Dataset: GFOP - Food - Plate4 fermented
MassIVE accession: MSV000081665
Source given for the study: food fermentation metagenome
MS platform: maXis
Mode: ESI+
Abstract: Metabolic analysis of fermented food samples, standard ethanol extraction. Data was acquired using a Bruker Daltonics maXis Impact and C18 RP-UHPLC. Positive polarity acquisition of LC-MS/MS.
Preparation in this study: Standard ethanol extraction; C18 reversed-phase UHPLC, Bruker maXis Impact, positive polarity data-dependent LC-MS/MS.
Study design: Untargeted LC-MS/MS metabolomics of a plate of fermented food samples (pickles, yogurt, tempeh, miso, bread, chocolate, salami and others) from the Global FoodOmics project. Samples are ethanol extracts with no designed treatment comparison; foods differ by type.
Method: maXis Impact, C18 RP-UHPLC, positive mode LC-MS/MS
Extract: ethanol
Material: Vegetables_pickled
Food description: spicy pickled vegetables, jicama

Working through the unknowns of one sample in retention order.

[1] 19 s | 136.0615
- pic 92.0249 intensité 15 = C4H2N3+ (loss of CH4N2)
- pic 94.0406 intensité 4 = C4H4N3+ (loss of CH2N2)
- pic 94.0652 intensité 3
- pic 109.0491 intensité 5
- pic 119.0349 intensité 100 = C5H3N4+ (loss of NH3)
- pic 120.0388 intensité 9
- pic 136.0613 intensité 62 = C5H6N5+ (precursor)
-> Ion formula C5H6N5+; adduct and structure open. A better scan would help confirm this.

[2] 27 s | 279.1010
- pic 84.0445 intensité 12 = C4H6NO+ (loss of C6H13NO4S)
- pic 102.0553 intensité 2
- pic 103.0527 intensité 3
- pic 104.0530 intensité 14 = C4H10NS+ (loss of C6H9NO5)
- pic 110.0699 intensité 4
- pic 119.0367 intensité 3
- pic 120.0801 intensité 29 = C8H10N+ (loss of C2H9NO5S)
- pic 121.0814 intensité 3
- pic 122.0588 intensité 3
- pic 130.0508 intensité 2
- pic 133.0315 intensité 18 = C5H9O2S+ (loss of C5H10N2O3)
- pic 136.0610 intensité 100 = C4H10NO4+ (loss of C6H9NOS)
- pic 137.0603 intensité 2
- pic 150.0577 intensité 10 = C5H12NO2S+ (loss of C5H7NO3)
- pic 150.0763 intensité 6 = C5H12NO4+ (loss of C5H7NOS)
- pic 167.0821 intensité 3
- pic 168.0656 intensité 10 = C8H10NO3+ (loss of C2H9NO2S)
- pic 216.0691 intensité 4
-> Tentatively gamma-Glutamylmethionine, CSCCC(NC(=O)CCC(N)C(=O)O)C(=O)O (C10H18N2O5S, [M+H]+). Class: Carboxylic acids and derivatives.
Candidates for C10H18N2O5S [M+H]+, with the chance of each: 0.57 gamma-Glutamylmethionine, CSCCC(NC(=O)CCC(N)C(=O)O)C(=O)O; 0.43 something else

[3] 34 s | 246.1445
- pic 69.0701 intensité 5 = C5H9+ (loss of C5H11N3O4)
- pic 72.0822 intensité 13
- pic 84.0806 intensité 10 = C5H10N+ (loss of C5H10N2O4)
- pic 86.0961 intensité 35 = C5H12N+ (loss of C5H8N2O4)
- pic 87.0563 intensité 6
- pic 98.0244 intensité 13
- pic 110.0230 intensité 49 = C5H4NO2+ (loss of C5H16N2O2)
- pic 110.0661 intensité 4
- pic 113.1070 intensité 37 = C6H13N2+ (loss of C4H7NO4)
- pic 114.1065 intensité 5
- pic 116.0722 intensité 9
- pic 120.0775 intensité 5
- pic 124.0378 intensité 20
- pic 130.0496 intensité 5 = C5H8NO3+ (loss of C5H12N2O)
- pic 141.1014 intensité 100 = C7H13N2O+ (loss of C3H7NO3)
- pic 142.1067 intensité 8
- pic 143.1167 intensité 9 = C7H15N2O+ (loss of C3H5NO3)
- pic 155.1183 intensité 7 = C8H15N2O+ (loss of C2H5NO3)
- pic 166.0857 intensité 44 = C9H12NO2+ (loss of CH8N2O2)
- pic 167.0928 intensité 5
- pic 183.1158 intensité 6
- pic 187.1087 intensité 8
- pic 212.0918 intensité 11
-> Tentatively Asn-Leu, CC(C)CC(NC(=O)C(N)CC(N)=O)C(=O)O or a related isomer (C10H19N3O4, [M+H]+). Class: Carboxylic acids and derivatives.
Candidates for C10H19N3O4 [M+H]+, with the chance of each: 0.64 Asn-Leu, CC(C)CC(NC(=O)C(N)CC(N)=O)C(=O)O; 0.04 Asparaginyl-Isoleucine, CCC(C)C(NC(=O)C(N)CC(N)=O)C(=O)O; 0.32 something else

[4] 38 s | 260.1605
- pic 70.0657 intensité 6 = C4H8N+ (loss of C7H14N2O4)
- pic 83.0609 intensité 30 = C4H7N2+ (loss of C7H15NO4)
- pic 84.0207 intensité 5
- pic 84.0444 intensité 100 = C4H6NO+ (loss of C7H16N2O3)
- pic 84.0827 intensité 13
- pic 86.0966 intensité 79 = C5H12N+ (loss of C6H10N2O4)
- pic 87.0995 intensité 7
- pic 91.0568 intensité 6
- pic 101.0709 intensité 8 = C4H9N2O+ (loss of C7H13NO3)
- pic 102.0548 intensité 15 = C4H8NO2+ (loss of C7H14N2O2)
- pic 110.0714 intensité 12 = C5H8N3+ (loss of C6H14O4)
- pic 127.0873 intensité 5 = C6H11N2O+ (loss of C5H11NO3)
- pic 129.0664 intensité 12 = C5H9N2O2+ (loss of C6H13NO2)
- pic 129.0984 intensité 8
- pic 130.0526 intensité 6
- pic 132.1021 intensité 35 = C6H14NO2+ (loss of C5H8N2O2)
- pic 141.0633 intensité 7
- pic 143.1178 intensité 13 = C7H15N2O+ (loss of C4H7NO3)
- pic 196.1428 intensité 16
- pic 197.1277 intensité 37 = C10H17N2O2+ (loss of CH5NO2)
- pic 242.1498 intensité 33 = C11H20N3O3+ (loss of H2O)
- pic 243.1293 intensité 7
-> Tentatively Gln-Leu, CC(C)CC(NC(=O)C(N)CCC(N)=O)C(=O)O or a related isomer (C11H21N3O4, [M+H]+). Class: Carboxylic acids and derivatives.
Candidates for C11H21N3O4 [M+H]+, with the chance of each: 0.54 Gln-Leu, CC(C)CC(NC(=O)C(N)CCC(N)=O)C(=O)O; 0.05 Gln-Ile, CCC(C)C(NC(=O)C(N)CCC(N)=O)C(=O)O; 0.41 something else

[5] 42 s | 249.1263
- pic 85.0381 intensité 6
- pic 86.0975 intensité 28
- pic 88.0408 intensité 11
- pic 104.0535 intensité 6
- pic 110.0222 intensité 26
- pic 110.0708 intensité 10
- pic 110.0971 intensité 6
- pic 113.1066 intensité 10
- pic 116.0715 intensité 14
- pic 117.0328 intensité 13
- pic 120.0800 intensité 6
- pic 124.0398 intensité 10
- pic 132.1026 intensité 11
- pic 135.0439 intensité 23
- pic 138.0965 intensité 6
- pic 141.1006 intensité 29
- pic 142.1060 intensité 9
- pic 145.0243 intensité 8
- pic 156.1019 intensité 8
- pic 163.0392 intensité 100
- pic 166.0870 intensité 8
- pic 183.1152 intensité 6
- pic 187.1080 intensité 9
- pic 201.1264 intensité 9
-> Small ions: 156.1019 C8H14NO2+, 113.1066 C6H13N2+. No confident formula. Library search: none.

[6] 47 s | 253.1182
- pic 84.0793 intensité 2
- pic 89.0391 intensité 7 = C7H5+ (loss of C5H12N2O4)
- pic 103.0540 intensité 8 = C8H7+ (loss of C4H10N2O4)
- pic 107.0469 intensité 3
- pic 110.0695 intensité 3
- pic 117.0337 intensité 9 = C8H5O+ (loss of C4H12N2O3)
- pic 120.0798 intensité 100 = C8H10N+ (loss of C4H7NO4)
- pic 121.0810 intensité 3
- pic 129.1013 intensité 3
- pic 131.0480 intensité 4
- pic 135.0443 intensité 21 = C8H7O2+ (loss of C4H10N2O2)
- pic 144.0808 intensité 5 = C10H10N+ (loss of C2H7NO4)
- pic 145.0274 intensité 12 = C9H5O2+ (loss of C3H12N2O2)
- pic 146.0319 intensité 3
- pic 149.0588 intensité 4 = C9H9O2+ (loss of C3H8N2O2)
- pic 163.0390 intensité 89 = C9H7O3+ (loss of C3H10N2O)
- pic 164.0433 intensité 9
- pic 166.0857 intensité 22 = C9H12NO2+ (loss of C3H5NO2)
- pic 167.0903 intensité 2
- pic 207.1133 intensité 3
- pic 234.1061 intensité 2
-> [M+H]+ of C12H16N2O4; probably Ser-phe, NC(CO)C(=O)NC(Cc1ccccc1)C(=O)O or a near isomer. Class: Carboxylic acids and derivatives.
Candidates for C12H16N2O4 [M+H]+, with the chance of each: 0.45 Ser-phe, NC(CO)C(=O)NC(Cc1ccccc1)C(=O)O; 0.55 something else

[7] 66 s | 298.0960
- pic 84.0445 intensité 4 = C4H6NO+
- pic 86.0955 intensité 11 = C5H12N+
- pic 102.0564 intensité 4
- pic 120.0807 intensité 19 = C8H10N+ (loss of C3H6N4O3S)
- pic 121.0851 intensité 9
- pic 123.0432 intensité 5 = C7H7O2+ (loss of C4H9N5OS)
- pic 136.0613 intensité 100 = C5H6N5+ (loss of C6H10O3S)
- pic 137.0583 intensité 5
- pic 164.0908 intensité 14
- pic 167.0864 intensité 4
-> [M+H]+ of C11H15N5O3S; probably 5'-methylthioadenosine, CSCC1OC(n2cnc3c(N)ncnc32)C(O)C1O or a near isomer. Class: 5'-deoxyribonucleosides.
Candidates for C11H15N5O3S [M+H]+, with the chance of each: 0.37 5'-methylthioadenosine, CSCC1OC(n2cnc3c(N)ncnc32)C(O)C1O; 0.63 something else

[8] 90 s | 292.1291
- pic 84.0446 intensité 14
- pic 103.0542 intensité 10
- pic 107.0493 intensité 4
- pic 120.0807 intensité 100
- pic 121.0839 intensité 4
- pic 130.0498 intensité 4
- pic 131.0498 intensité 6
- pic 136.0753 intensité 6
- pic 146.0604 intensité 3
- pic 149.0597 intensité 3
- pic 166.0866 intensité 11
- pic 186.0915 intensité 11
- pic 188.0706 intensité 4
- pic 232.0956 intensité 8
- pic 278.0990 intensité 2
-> Ranked ion formulas (unconfirmed): C14H18N3O4+, score 0.90. Top candidate: [M+H]+ of C14H17N3O4. Under C14H18N3O4+: fragment formulas: 232.0956 C13H14NO3+, 188.0706 C11H10NO2+, 186.0915 C12H12NO+, 166.0866 C9H12NO2+, 136.0753 C8H10NO+, 131.0498 C9H7O+, 130.0498 C5H8NO3+, 120.0807 C8H10N+, 107.0493 C7H7O+, 103.0542 C8H7+, 84.0446 C4H6NO+. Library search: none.

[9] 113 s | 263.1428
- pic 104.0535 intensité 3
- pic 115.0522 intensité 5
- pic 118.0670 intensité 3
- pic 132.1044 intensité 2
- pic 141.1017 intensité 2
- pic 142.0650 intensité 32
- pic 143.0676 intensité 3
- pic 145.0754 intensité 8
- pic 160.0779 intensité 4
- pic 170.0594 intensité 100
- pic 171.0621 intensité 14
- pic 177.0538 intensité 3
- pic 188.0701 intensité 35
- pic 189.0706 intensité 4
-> No confident formula. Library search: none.

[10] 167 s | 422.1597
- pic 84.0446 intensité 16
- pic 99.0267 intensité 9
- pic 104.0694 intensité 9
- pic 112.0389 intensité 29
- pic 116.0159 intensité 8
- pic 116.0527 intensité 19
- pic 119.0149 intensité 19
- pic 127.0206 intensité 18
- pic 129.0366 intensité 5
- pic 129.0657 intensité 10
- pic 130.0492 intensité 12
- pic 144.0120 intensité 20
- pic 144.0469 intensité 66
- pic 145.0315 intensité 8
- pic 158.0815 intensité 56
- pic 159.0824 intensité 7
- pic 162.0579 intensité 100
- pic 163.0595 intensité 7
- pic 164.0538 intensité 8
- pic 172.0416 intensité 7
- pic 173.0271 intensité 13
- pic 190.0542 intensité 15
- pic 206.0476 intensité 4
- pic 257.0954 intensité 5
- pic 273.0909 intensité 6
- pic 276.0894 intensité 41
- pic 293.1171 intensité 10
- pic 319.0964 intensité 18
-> Losses from the precursor: C5H7NO3 to 293.1171. Small ions: 158.0815 C7H12NO3+, 130.0492 C5H8NO3+, 129.0657 C5H9N2O2+, 112.0389 C5H6NO2+, 84.0446 C4H6NO+. Ranked ion formulas (unconfirmed): C16H28N3O8S+, score 0.15. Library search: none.

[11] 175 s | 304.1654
- pic 72.0814 intensité 7 = C4H10N+
- pic 84.0817 intensité 5
- pic 86.0941 intensité 5
- pic 98.0622 intensité 4
- pic 110.0701 intensité 6 = C5H8N3+ (loss of C11H14O3)
- pic 115.0533 intensité 3
- pic 118.0873 intensité 3
- pic 120.0800 intensité 4
- pic 129.0989 intensité 6
- pic 130.0643 intensité 14 = C9H8N+ (loss of C7H14N2O3)
- pic 132.0804 intensité 30 = C9H10N+ (loss of C7H12N2O3)
- pic 142.0658 intensité 8 = C10H8N+ (loss of C6H14N2O3)
- pic 143.1191 intensité 3
- pic 144.0804 intensité 27 = C10H10N+ (loss of C6H12N2O3)
- pic 146.0595 intensité 40 = C9H8NO+ (loss of C7H14N2O2)
- pic 147.0625 intensité 4
- pic 159.0658 intensité 5
- pic 159.0914 intensité 58 = C10H11N2+ (loss of C6H11NO3)
- pic 160.0755 intensité 4 = C10H10NO+ (loss of C6H12N2O2)
- pic 160.0958 intensité 11
- pic 170.0599 intensité 9 = C11H8NO+ (loss of C5H14N2O2)
- pic 188.0705 intensité 100 = C11H10NO2+ (loss of C5H12N2O)
- pic 189.0730 intensité 11
- pic 205.0966 intensité 6 = C11H13N2O2+ (loss of C5H9NO)
- pic 287.1353 intensité 4
-> Tentatively Val-trp, CC(C)C(N)C(=O)NC(Cc1c[nH]c2ccccc12)C(=O)O or a related isomer (C16H21N3O3, [M+H]+). Class: Carboxylic acids and derivatives.
Candidates for C16H21N3O3 [M+H]+, with the chance of each: 0.62 Val-trp, CC(C)C(N)C(=O)NC(Cc1c[nH]c2ccccc12)C(=O)O; 0.07 2-(2-aminopentanoylamino)-3-(1H-indol-3-yl)propanoic acid, CCCC(N)C(=O)NC(Cc1c[nH]c2ccccc12)C(=O)O; 0.04 tryptophylvaline, CC(C)C(NC(=O)C(N)Cc1c[nH]c2ccccc12)C(=O)O; 0.27 something else

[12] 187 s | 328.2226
- pic 70.0662 intensité 25
- pic 72.0821 intensité 5
- pic 84.0811 intensité 6 = C5H10N+
- pic 86.0963 intensité 26 = C5H12N+
- pic 91.0529 intensité 9
- pic 110.0703 intensité 19 = C5H8N3+
- pic 119.0463 intensité 18
- pic 120.0814 intensité 9 = C8H10N+
- pic 129.1013 intensité 14 = C6H13N2O+ (loss of C10H17NO3)
- pic 130.0688 intensité 5
- pic 136.0755 intensité 100 = C8H10NO+ (loss of C8H20N2O3)
- pic 137.0777 intensité 9
- pic 169.1328 intensité 33 = C9H17N2O+ (loss of C7H13NO3)
- pic 183.1479 intensité 14 = C10H19N2O+ (loss of C6H11NO3)
- pic 211.1451 intensité 7
- pic 226.0442 intensité 9
- pic 227.0444 intensité 6
- pic 229.1564 intensité 21 = C14H19N3+•
- pic 231.1721 intensité 12 = C14H21N3+•
- pic 233.1497 intensité 5 = C10H21N2O4+ (loss of C6H9N)
- pic 283.0638 intensité 10
- pic 300.1922 intensité 5 = C14H26N3O4+ (loss of C2H4)
-> Tentatively Diprotin B, CC(C)CC(NC(=O)C1CCCN1C(=O)C(N)C(C)C)C(=O)O or a related isomer (C16H29N3O4, [M+H]+). A better scan would help confirm this.
Candidates for C16H29N3O4 [M+H]+, with the chance of each: 0.24 Diprotin B, CC(C)CC(NC(=O)C1CCCN1C(=O)C(N)C(C)C)C(=O)O; 0.09 CCC(C)C(NC(=O)C1CCCN1C(=O)C(N)C(C)C)C(=O)O; 0.67 something else

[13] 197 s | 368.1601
- pic 110.0718 intensité 9 = C5H8N3+
- pic 115.0521 intensité 6
- pic 119.0482 intensité 5 = C8H7O+
- pic 123.0407 intensité 6 = C2H7N2O4+
- pic 129.1028 intensité 11 = C6H13N2O+
- pic 130.0645 intensité 24 = C9H8N+
- pic 132.0807 intensité 38 = C9H10N+
- pic 136.0762 intensité 54 = C8H10NO+
- pic 137.0746 intensité 6
- pic 142.0652 intensité 8 = C10H8N+
- pic 144.0804 intensité 40 = C10H10N+
- pic 145.0690 intensité 4
- pic 146.0572 intensité 5
- pic 152.1428 intensité 4
- pic 159.0912 intensité 100 = C10H11N2+
- pic 160.0946 intensité 11
- pic 162.0553 intensité 21 = C9H8NO2+
- pic 170.0599 intensité 21 = C11H8NO+ (loss of C9H14N2O3)
- pic 187.0753 intensité 4
- pic 188.0699 intensité 26 = C11H10NO2+ (loss of C9H12N2O2)
- pic 205.0970 intensité 6 = C11H13N2O2+ (loss of C9H9NO2)
- pic 351.1286 intensité 9
-> Tentatively Tryptophyltyrosine, NC(Cc1c[nH]c2ccccc12)C(=O)NC(Cc1ccc(O)cc1)C(=O)O or a related isomer (C20H21N3O4, [M+H]+). Class: Carboxylic acids and derivatives.
Candidates for C20H21N3O4 [M+H]+, with the chance of each: 0.70 Tryptophyltyrosine, NC(Cc1c[nH]c2ccccc12)C(=O)NC(Cc1ccc(O)cc1)C(=O)O; 0.04 YW dipeptide, NC(Cc1ccc(O)cc1)C(=O)NC(Cc1c[nH]c2ccccc12)C(=O)O; 0.26 something else

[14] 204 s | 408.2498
- pic 69.0716 intensité 3
- pic 70.0664 intensité 3
- pic 86.0962 intensité 100 = C5H12N+
- pic 87.1002 intensité 4
- pic 110.0728 intensité 5
- pic 120.0802 intensité 3
- pic 129.1008 intensité 4
- pic 131.0492 intensité 4
- pic 136.0757 intensité 12 = C8H10NO+
- pic 137.0804 intensité 2
- pic 165.0546 intensité 8 = C9H9O3+
- pic 169.0824 intensité 2
- pic 173.1357 intensité 2
- pic 175.0755 intensité 3
- pic 182.0815 intensité 14 = C9H12NO3+
- pic 184.0746 intensité 3
- pic 185.0992 intensité 3
- pic 199.1800 intensité 81 = C11H23N2O+
- pic 200.1328 intensité 3
- pic 200.1840 intensité 9
- pic 227.1746 intensité 10 = C12H23N2O2+ (loss of C9H11NO3)
- pic 295.1650 intensité 10 = C15H23N2O4+ (loss of C6H11NO)
- pic 296.1713 intensité 3
-> Tentatively Ile-Ile-Tyr, CCC(C)C(N)C(=O)NC(C(=O)NC(Cc1ccc(O)cc1)C(=O)O)C(C)CC or a related isomer (C21H33N3O5, [M+H]+). Class: Polypeptides.
Candidates for C21H33N3O5 [M+H]+, with the chance of each: 0.14 Ile-Ile-Tyr, CCC(C)C(N)C(=O)NC(C(=O)NC(Cc1ccc(O)cc1)C(=O)O)C(C)CC; 0.08 Ile-Leu-Tyr, CCC(C)C(N)C(=O)NC(CC(C)C)C(=O)NC(Cc1ccc(O)cc1)C(=O)O; 0.06 Leu-Leu-Tyr, CC(C)CC(N)C(=O)NC(CC(C)C)C(=O)NC(Cc1ccc(O)cc1)C(=O)O; 0.06 Leu-Ile-Tyr, CCC(C)C(NC(=O)C(N)CC(C)C)C(=O)NC(Cc1ccc(O)cc1)C(=O)O; 0.66 something else

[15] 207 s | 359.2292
- pic 72.0823 intensité 6
- pic 86.0964 intensité 64 = C5H12N+
- pic 88.0395 intensité 8 = C3H6NO2+
- pic 96.0796 intensité 6 = C6H10N+
- pic 98.0231 intensité 7 = C4H4NO2+
- pic 120.0775 intensité 9
- pic 129.1028 intensité 21 = C6H13N2O+
- pic 132.0809 intensité 7 = C9H10N+
- pic 132.1004 intensité 14
- pic 141.1028 intensité 42 = C7H13N2O+
- pic 143.1185 intensité 7 = C7H15N2O+
- pic 144.0778 intensité 6
- pic 146.0613 intensité 8
- pic 155.1165 intensité 34
- pic 156.1013 intensité 40 = C8H14NO2+
- pic 157.1027 intensité 9
- pic 166.0877 intensité 14
- pic 172.1142 intensité 11
- pic 183.1117 intensité 30 = C9H15N2O2+ (loss of C7H16N2O3)
- pic 184.0976 intensité 6
- pic 188.0696 intensité 39 = C11H10NO2+ (loss of C5H21N3O3)
- pic 200.1407 intensité 28
- pic 201.1245 intensité 100
- pic 202.1242 intensité 15
- pic 205.0960 intensité 7
- pic 212.0930 intensité 8
- pic 217.1360 intensité 18
- pic 262.1198 intensité 8
-> Best ion formula, uncertain: C16H31N4O5+. The call may need more than this one scan.

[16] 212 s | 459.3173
- pic 84.0442 intensité 5 = C4H6NO+
- pic 84.0817 intensité 4
- pic 86.0966 intensité 65 = C5H12N+
- pic 120.0634 intensité 5
- pic 120.0804 intensité 8 = C8H10N+
- pic 129.1018 intensité 6 = C6H13N2O+
- pic 136.0757 intensité 7 = C8H10NO+
- pic 155.0879 intensité 5
- pic 159.0887 intensité 8
- pic 173.1274 intensité 5 = C8H17N2O2+
- pic 185.1344 intensité 5
- pic 193.0487 intensité 9 = C10H9O4+
- pic 199.1802 intensité 100 = C11H23N2O+
- pic 200.1866 intensité 6
- pic 213.1222 intensité 4
- pic 215.1431 intensité 5 = C15H19O+
- pic 227.1752 intensité 49 = C12H23N2O2+
- pic 229.1572 intensité 5
- pic 233.1472 intensité 15
-> Best ion formula, uncertain: C22H43N4O6+.

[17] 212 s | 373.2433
- pic 84.0447 intensité 23 = C4H6NO+
- pic 86.0967 intensité 96 = C5H12N+
- pic 87.0986 intensité 7
- pic 101.0703 intensité 14 = C4H9N2O+
- pic 102.0524 intensité 10
- pic 110.0703 intensité 9 = C5H8N3+
- pic 120.0789 intensité 11
- pic 129.0633 intensité 6
- pic 129.1021 intensité 12 = C6H13N2O+
- pic 131.1180 intensité 34 = C6H15N2O+
- pic 132.1009 intensité 40 = C6H14NO2+
- pic 133.1070 intensité 6
- pic 152.1086 intensité 8
- pic 166.0871 intensité 18
- pic 169.1328 intensité 8 = C9H17N2O+
- pic 188.0721 intensité 8
- pic 196.1434 intensité 14 = C10H18N3O+ (loss of C7H15NO4)
- pic 197.1293 intensité 82
- pic 198.1312 intensité 10
- pic 208.0973 intensité 18
- pic 214.1534 intensité 7
- pic 215.1392 intensité 20 = C10H19N2O3+ (loss of C7H14N2O2)
- pic 225.1265 intensité 14
- pic 242.1506 intensité 100
- pic 243.1350 intensité 96 = C14H17N3O+•
- pic 244.1338 intensité 13 = C15H18NO2+ (loss of C2H15N3O3)
- pic 260.1579 intensité 14
- pic 303.0534 intensité 13
-> Tentatively Gln-Leu-Ile, CCC(C)C(NC(=O)C(CC(C)C)NC(=O)C(N)CCC(N)=O)C(=O)O or a related isomer (C17H32N4O5, [M+H]+).

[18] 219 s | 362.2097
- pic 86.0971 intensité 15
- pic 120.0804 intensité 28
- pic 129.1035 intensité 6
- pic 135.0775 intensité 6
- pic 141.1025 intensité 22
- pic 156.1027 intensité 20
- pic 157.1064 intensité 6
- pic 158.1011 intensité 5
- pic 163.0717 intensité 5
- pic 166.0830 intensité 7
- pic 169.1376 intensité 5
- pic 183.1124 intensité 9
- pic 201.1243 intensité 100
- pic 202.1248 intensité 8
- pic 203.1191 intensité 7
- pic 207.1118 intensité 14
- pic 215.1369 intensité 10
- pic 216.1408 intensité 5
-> Small ions: 141.1025 C7H13N2O+, 120.0804 C8H10N+. No confident formula. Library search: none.

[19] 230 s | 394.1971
- pic 119.0697 intensité 6 = C5H11O3+
- pic 120.0812 intensité 100 = C8H10N+
- pic 121.0816 intensité 6
- pic 129.1019 intensité 7 = C6H13N2O+
- pic 130.0646 intensité 21 = C9H8N+
- pic 132.1021 intensité 6 = C6H14NO2+
- pic 144.0799 intensité 4 = C10H10N+
- pic 172.0751 intensité 7 = C11H10NO+
- pic 175.0872 intensité 29
- pic 190.0855 intensité 27 = C11H12NO2+
- pic 191.0884 intensité 5
- pic 217.0976 intensité 10 = C12H13N2O2+ (loss of C7H15NO4)
- pic 218.0811 intensité 11 = C12H12NO3+ (loss of C7H16N2O3)
- pic 235.1065 intensité 87 = C12H15N2O3+ (loss of C7H13NO3)
- pic 236.1106 intensité 16
-> C19H28N3O6+; most likely C19H27N3O6 as [M+H]+. No structure assigned. Class: Polypeptides.
Candidates for C19H27N3O6 [M+H]+, with the chance of each: 0.30 Asp-Phe-Leu, CC(C)CC(NC(=O)C(Cc1ccccc1)NC(=O)C(N)CC(=O)O)C(=O)O; 0.18 Asp-Phe-Ile, CCC(C)C(NC(=O)C(Cc1ccccc1)NC(=O)C(N)CC(=O)O)C(=O)O; 0.52 something else
